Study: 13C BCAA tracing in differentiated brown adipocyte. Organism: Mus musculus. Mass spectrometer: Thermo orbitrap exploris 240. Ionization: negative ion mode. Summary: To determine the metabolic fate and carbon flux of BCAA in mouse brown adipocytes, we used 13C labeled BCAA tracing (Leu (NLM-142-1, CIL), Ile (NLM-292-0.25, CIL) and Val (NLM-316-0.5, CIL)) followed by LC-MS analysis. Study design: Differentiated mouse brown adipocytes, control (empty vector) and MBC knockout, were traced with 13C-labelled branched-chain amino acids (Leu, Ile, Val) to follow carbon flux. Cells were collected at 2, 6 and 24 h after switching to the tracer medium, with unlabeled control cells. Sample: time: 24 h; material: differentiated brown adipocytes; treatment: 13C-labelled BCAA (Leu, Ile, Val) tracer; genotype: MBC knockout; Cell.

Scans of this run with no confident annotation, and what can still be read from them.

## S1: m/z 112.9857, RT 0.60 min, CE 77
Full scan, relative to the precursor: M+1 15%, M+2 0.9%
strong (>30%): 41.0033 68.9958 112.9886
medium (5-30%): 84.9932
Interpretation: Mass differences fit CO2 to 68.9958. By mass alone: 41.0033 C2HO-. No confident formula. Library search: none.

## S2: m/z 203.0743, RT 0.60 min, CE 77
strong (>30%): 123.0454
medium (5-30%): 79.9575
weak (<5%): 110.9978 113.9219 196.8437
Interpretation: Formula candidates: C9H15O3S- (score 0.25, explains 69%). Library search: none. The spectrum may be mixed.

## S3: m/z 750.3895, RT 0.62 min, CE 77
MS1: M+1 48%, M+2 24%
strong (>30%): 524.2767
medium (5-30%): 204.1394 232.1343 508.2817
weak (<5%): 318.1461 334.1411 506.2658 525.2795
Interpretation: Tentative composition C42H57ClN3O7-. (p = 0.50).
Peak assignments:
  204.1394: C13H18NO-
  232.1343: C14H18NO2-
  318.1461: C16H20N3O4-
  508.2817: C29H38N3O5-
  524.2767: C29H38N3O6-

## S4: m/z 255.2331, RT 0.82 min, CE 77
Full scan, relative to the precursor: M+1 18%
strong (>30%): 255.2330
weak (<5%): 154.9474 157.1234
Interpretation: Ion C16H31O2-, likely [M-H]- of C16H32O2; structure open. A better scan would help confirm this. (p = 0.70).
Peak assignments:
  157.1234: C9H17O2- (loss of C7H14)
  255.2330: C16H31O2- (precursor)

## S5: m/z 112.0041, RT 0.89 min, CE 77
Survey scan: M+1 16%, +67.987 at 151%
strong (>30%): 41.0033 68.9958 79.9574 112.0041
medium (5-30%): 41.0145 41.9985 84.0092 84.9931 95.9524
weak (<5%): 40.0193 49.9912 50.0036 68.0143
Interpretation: Mass differences fit HCN to 84.9931, CO to 84.0092. By mass alone: 84.0092 C3H2NO2-, 68.0143 C3H2NO-, 41.0033 C2HO-, 40.0193 C2H2N-. No confident formula. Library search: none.

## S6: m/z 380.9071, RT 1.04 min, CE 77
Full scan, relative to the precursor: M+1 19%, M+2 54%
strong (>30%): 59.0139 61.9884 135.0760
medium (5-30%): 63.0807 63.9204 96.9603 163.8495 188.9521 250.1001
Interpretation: Likely salt cluster ion: C2H2N2O12SF3Na2-. (p = 0.93)

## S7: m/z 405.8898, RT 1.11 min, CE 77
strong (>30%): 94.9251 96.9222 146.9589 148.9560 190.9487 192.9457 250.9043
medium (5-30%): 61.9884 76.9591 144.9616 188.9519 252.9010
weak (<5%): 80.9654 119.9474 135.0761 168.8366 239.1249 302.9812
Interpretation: Likely inorganic or metal-containing ion. (p = 0.80)

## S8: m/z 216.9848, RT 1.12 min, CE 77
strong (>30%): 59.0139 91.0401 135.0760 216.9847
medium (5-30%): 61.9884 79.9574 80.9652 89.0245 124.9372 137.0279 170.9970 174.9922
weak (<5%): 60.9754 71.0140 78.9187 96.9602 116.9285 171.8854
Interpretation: No confident formula. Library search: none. The spectrum may be mixed.

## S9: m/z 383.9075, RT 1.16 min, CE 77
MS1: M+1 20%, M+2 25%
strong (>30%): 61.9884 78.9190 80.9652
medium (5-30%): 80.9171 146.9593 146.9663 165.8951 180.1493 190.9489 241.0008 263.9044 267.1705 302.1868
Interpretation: Likely inorganic or metal-containing ion. (p = 0.80)

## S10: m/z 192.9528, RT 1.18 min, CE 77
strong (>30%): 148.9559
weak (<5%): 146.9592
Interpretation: Likely inorganic or metal-containing ion. (p = 0.65) The spectrum may be mixed.

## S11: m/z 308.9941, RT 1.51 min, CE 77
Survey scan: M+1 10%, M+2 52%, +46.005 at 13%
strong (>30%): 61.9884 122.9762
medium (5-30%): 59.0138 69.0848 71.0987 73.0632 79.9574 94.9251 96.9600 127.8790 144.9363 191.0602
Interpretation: Likely inorganic or metal-containing ion. (p = 0.80)

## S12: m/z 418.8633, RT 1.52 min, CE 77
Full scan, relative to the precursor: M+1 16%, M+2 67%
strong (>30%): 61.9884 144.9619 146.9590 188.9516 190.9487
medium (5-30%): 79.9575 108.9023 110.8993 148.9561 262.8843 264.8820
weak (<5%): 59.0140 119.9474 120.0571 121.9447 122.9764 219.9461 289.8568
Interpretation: Likely inorganic or metal-containing ion. (p = 0.80)

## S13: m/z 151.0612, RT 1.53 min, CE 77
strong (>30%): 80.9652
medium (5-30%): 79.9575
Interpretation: Tentative composition C5H11O5-. Some main peaks are unassigned, so the spectrum may be mixed. The spectrum may be mixed.

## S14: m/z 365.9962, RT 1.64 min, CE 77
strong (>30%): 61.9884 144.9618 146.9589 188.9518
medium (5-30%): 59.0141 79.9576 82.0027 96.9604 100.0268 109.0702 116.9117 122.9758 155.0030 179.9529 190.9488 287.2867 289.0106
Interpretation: Likely inorganic or metal-containing ion. (p = 0.80) The spectrum may be mixed.

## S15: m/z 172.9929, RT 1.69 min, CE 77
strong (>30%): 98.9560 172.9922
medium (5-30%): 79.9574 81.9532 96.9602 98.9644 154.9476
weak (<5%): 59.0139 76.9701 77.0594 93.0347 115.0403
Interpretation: Likely inorganic or metal-containing ion. (p = 0.80)

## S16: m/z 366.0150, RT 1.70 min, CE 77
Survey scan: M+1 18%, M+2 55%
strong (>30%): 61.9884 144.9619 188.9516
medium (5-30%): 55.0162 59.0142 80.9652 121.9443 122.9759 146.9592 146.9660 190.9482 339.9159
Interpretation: Likely inorganic or metal-containing ion. (p = 0.80)

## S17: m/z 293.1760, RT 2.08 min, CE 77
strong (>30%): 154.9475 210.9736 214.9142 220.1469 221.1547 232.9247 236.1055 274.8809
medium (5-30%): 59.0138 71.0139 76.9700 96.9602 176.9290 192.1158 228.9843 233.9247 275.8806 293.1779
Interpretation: Tentative composition C17H25O4-. This spectrum alone may not be enough to confirm it. Some main peaks are unassigned, so the spectrum may be mixed. The spectrum may be mixed.

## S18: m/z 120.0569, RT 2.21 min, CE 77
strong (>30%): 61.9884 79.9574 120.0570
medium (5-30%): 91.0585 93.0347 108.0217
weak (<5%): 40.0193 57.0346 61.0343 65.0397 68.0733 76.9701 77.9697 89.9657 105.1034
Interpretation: By mass alone: 93.0347 C6H5O-, 40.0193 C2H2N-. Often a marker: 93.0347 (phenolate); isomers are possible. No confident formula. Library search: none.

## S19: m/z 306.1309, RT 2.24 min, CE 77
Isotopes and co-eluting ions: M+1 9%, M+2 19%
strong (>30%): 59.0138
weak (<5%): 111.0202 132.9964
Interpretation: By mass alone: 59.0138 C2H3O2-. Formula candidates: C11H20N3O7- (score 0.39, explains 52%). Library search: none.

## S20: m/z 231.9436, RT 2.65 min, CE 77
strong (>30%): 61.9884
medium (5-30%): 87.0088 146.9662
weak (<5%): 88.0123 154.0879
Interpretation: Likely salt cluster ion: N3O9Na2-. (p = 0.97)

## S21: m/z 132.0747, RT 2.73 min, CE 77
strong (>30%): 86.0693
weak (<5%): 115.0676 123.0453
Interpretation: The ion is C6H11O3-. What was isolated is the M+1 isotope of that ion.

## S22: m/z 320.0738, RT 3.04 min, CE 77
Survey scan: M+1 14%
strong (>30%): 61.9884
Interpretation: Formula candidates: C10H14N3O9- (score 0.77, explains 69%). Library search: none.

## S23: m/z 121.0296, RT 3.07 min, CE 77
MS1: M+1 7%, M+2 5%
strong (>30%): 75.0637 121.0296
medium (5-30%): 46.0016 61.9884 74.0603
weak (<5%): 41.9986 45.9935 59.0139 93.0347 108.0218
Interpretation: Tentative composition C7H5O2-.

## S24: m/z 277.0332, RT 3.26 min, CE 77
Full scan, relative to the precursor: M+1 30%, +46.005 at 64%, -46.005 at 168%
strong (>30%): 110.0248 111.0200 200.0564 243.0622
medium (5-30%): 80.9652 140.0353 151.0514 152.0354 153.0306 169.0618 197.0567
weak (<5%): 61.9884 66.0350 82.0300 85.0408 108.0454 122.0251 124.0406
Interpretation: By mass alone: 169.0618 C7H9N2O3-, 153.0306 C6H5N2O3-, 140.0353 C6H6NO3-, 111.0200 C4H3N2O2-, 110.0248 C5H4NO2-. No confident formula. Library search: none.

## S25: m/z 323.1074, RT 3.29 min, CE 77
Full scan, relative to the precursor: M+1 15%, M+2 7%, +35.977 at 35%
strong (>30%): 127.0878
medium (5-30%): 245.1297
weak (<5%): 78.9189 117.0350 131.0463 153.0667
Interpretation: Tentative composition C15H19N2O4S-. (p = 0.81).
Peak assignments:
  117.0350: C8H5O-
  127.0878: C6H11N2O-
  153.0667: C7H9N2O2-
  245.1297: C14H17N2O2- (loss of CH2O2S)
Chance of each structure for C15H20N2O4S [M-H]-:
  CC(C)(S)C(NC(=O)CNC(=O)Cc1ccccc1)C(=O)O (in silico): 0.14
  not listed: 0.86
